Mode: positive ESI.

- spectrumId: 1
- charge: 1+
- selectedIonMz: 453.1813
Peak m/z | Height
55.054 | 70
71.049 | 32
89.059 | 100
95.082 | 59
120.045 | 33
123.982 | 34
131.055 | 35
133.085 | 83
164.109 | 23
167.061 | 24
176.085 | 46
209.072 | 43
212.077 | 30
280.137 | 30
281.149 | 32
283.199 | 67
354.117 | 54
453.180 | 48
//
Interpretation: Fragments with one fitting formula: 89.059 C4H9O2+, 55.054 C4H7+. Often a marker: 89.059 (polyethylene glycol unit); isomers are possible. tR 106 s.

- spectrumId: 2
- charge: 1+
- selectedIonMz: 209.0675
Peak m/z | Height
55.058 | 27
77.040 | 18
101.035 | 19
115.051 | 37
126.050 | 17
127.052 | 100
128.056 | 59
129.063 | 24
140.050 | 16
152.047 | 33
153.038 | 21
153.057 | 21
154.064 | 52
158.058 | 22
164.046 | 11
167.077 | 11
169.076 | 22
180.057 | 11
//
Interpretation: Mass differences fit CH3NO to 164.046. tR 106 s.

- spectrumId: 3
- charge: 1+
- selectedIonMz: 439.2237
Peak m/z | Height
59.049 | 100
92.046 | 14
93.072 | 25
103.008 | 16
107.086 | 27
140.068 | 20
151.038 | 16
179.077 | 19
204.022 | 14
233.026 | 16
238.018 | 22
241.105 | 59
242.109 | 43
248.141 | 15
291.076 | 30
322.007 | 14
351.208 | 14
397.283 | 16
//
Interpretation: Fragments with one fitting formula: 107.086 C8H11+, 59.049 C3H7O+. tR 104 s.

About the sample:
Source: Antarctic bacteria
Acquired on: Agilent QTOF
Preparation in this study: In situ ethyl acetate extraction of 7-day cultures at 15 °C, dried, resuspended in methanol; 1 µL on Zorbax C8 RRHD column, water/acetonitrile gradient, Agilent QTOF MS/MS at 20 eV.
Treatment: sodium nitroprusside (SNP)
Medium: R2YE
Title: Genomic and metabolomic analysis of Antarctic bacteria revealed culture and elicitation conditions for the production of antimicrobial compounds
